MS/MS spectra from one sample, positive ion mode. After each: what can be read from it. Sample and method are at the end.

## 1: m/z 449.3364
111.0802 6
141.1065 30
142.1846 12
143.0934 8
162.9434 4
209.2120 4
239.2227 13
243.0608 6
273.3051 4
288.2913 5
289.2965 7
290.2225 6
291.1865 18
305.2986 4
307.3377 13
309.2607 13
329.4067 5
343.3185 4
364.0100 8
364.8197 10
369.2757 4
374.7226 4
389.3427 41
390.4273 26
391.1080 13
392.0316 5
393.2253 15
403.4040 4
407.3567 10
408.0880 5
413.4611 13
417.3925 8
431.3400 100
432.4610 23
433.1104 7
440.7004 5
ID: Tentative composition C26H45N2O4+. A better scan would help confirm this. Much of the strong signal is not assigned to this ion. Eluted at 13.4 min.

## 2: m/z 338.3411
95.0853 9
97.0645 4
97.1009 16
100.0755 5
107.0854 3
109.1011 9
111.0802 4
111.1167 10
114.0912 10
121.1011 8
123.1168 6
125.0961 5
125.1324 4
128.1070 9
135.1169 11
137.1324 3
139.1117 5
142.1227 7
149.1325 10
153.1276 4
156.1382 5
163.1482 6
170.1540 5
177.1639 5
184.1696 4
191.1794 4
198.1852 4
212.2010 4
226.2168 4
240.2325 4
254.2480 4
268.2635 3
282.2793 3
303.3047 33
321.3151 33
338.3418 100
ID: Losses from the precursor: NH3 to 321.3151, H2O + NH3 to 303.3047. Assigned ions: 321.3151 C22H41O+, 303.3047 C22H39+, 135.1169 C10H15+, 97.1009 C7H13+. Tentatively the lipid FA 22:1 amide (C22H43NO, [M+H]+). Eluted at 14.1 min.

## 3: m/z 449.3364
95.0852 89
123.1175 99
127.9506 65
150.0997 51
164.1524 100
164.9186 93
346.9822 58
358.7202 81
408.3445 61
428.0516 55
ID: Tentative composition C26H45N2O4+. A better scan would help confirm this. Eluted at 13.4 min.

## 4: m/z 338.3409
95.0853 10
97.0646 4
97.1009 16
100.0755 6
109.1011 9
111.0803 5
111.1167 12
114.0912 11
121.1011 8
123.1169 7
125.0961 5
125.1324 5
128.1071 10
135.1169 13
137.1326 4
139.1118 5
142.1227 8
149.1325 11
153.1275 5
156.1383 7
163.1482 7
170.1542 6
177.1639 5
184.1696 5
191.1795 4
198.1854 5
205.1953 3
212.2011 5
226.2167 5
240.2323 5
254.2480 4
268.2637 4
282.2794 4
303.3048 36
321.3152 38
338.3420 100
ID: Losses from the precursor: NH3 to 321.3152, H2O + NH3 to 303.3048, C4H8 to 282.2794. Tentative composition C22H44NO+. Eluted at 13.8 min.

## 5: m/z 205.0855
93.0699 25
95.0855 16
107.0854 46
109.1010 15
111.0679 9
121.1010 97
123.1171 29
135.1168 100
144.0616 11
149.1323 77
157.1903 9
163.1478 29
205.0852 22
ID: Composition C12H13O3+; not identified further. Eluted at 13.9 min.

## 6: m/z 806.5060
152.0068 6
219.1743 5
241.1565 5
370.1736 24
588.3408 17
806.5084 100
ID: [M+Na]+ of C48H69N3O6; a weak lead is CC(C)Cc1cc(Cn2c(=O)n(Cc3cc(CC(C)C)c(O)c(C(C)(C)C)c3)c(=O)n(Cc3cc(CC(C)C)c(O)c(C(C)(C)C)c3)c2=O)cc(C(C)(C)C)c1O or something close to it. Likely class: Benzene and substituted derivatives. Eluted at 14.4 min.
Structure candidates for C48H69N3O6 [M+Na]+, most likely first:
- Irganox 3114, CC(C)(C)c1cc(Cn2c(=O)n(Cc3cc(C(C)(C)C)c(O)c(C(C)(C)C)c3)c(=O)n(Cc3cc(C(C)(C)C)c(O)c(C(C)(C)C)c3)c2=O)cc(C(C)(C)C)c1O, p=0.30
- CC(C)Cc1cc(Cn2c(=O)n(Cc3cc(CC(C)C)c(O)c(C(C)(C)C)c3)c(=O)n(Cc3cc(CC(C)C)c(O)c(C(C)(C)C)c3)c2=O)cc(C(C)(C)C)c1O, p=0.03
- none of these, p=0.67

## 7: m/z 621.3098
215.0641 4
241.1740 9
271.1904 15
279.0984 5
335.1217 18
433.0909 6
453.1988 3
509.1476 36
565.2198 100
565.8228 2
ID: Composition C33H51O7P2+; not identified further. A better scan would help confirm this. Much of the strong signal is not assigned to this ion. Eluted at 13.4 min.

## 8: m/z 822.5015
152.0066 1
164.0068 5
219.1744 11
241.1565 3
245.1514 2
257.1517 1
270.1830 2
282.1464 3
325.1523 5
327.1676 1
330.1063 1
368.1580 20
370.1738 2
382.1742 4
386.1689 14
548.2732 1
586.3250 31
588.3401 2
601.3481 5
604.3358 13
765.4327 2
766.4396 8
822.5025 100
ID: Losses from the precursor: C4H8 to 766.4396. Fragment formulas: 766.4396 C44H61N3NaO7+, 219.1744 C15H23O+. C48H69N3NaO7+; most likely C48H69N3O7 as [M+Na]+. No structure assigned. Eluted at 13.8 min.
Structure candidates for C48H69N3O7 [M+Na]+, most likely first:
- CC(C)(C)c1cc(Cn2c(=O)n(Cc3cc(C(C)(C)C)c(O)c(C(C)(C)C)c3)c(=O)n(Cc3cc(C(C)(C)C)c(O)c(C(C)(C)CO)c3)c2=O)cc(C(C)(C)C)c1O (in silico), p=0.07
- CC(C)(C)c1cc(Cn2c(=O)n(Cc3cc(C(C)(C)C)c(O)c(C(C)(C)C)c3)c(=O)n(C(O)c3cc(C(C)(C)C)c(O)c(C(C)(C)C)c3)c2=O)cc(C(C)(C)C)c1O (in silico), p=0.04
- CC(C)(C)c1cc(Cn2c(=O)n(Cc3cc(C(C)(C)C)c(O)c(C(C)(C)C)c3)c(=O)n(Cc3cc(C(C)(C)C)c(O)c(C(C)(C)C)c3O)c2=O)cc(C(C)(C)C)c1O (in silico), p=0.04
- none of these, p=0.85

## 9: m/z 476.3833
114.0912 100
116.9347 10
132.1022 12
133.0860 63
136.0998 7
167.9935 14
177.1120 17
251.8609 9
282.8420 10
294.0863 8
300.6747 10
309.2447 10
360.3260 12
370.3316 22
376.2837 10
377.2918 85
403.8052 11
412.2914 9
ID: Ranked ion formulas (unconfirmed): C28H50N3O3+, score 0.14. Eluted at 13.9 min.

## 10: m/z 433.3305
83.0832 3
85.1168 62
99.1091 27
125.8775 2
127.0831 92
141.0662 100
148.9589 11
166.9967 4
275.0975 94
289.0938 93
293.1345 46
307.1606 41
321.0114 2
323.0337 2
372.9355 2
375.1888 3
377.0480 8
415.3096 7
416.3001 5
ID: Tentative composition C27H45O4+. A better scan would help confirm this. Much of the strong signal is not assigned to this ion. Eluted at 14.2 min.

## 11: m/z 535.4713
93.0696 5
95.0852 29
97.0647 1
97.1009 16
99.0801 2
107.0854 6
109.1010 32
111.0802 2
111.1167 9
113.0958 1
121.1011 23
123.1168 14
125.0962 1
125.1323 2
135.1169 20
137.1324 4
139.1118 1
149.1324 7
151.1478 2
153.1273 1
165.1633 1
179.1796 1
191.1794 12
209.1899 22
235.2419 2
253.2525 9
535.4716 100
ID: Fragment formulas: 109.1010 C8H13+, 95.0852 C7H11+. Tentative composition C34H63O4+. Eluted at 13.7 min.

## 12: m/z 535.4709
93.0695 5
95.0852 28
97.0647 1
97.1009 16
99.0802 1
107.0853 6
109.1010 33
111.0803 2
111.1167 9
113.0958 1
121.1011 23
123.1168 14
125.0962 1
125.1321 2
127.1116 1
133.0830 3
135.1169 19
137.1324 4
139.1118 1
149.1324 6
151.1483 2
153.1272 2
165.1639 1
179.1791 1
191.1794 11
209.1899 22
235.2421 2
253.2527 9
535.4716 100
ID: Assigned ions: 209.1899 C14H25O+, 121.1011 C9H13+, 109.1010 C8H13+, 95.0852 C7H11+. Tentative composition C34H63O4+. Eluted at 13.9 min.

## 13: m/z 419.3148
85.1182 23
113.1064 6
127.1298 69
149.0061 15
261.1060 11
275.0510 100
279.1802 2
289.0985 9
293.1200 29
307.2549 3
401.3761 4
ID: Tentative composition C26H43O4+. A better scan would help confirm this. Much of the strong signal is not assigned to this ion. Eluted at 13.7 min.

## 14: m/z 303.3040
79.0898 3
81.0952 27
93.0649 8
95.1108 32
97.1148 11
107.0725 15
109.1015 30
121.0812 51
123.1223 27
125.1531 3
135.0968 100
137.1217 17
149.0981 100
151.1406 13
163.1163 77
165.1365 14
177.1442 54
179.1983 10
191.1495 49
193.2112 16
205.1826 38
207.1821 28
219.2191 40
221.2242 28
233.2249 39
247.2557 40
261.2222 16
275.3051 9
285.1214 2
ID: Tentative composition C22H39+. A better scan would help confirm this. Much of the strong signal is not assigned to this ion. Eluted at 13.9 min.

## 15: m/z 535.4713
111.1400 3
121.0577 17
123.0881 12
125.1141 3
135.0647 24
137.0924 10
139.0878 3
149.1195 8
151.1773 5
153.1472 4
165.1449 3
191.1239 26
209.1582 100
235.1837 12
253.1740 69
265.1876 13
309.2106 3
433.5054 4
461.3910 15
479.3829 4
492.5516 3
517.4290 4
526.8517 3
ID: Composition C34H63O4+; not identified further. A better scan would help confirm this. Eluted at 13.7 min.

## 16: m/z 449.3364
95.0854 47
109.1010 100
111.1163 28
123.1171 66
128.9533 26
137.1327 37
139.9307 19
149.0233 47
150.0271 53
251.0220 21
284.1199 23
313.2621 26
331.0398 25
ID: Tentative composition C26H45N2O4+. A better scan would help confirm this. Eluted at 14.2 min.

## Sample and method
Species: Homo sapiens
Acquired on: LTQ Velos ETD
Material: cerebrospinal fluid
Method: lipidomics LC-MS/MS positive mode
Clinical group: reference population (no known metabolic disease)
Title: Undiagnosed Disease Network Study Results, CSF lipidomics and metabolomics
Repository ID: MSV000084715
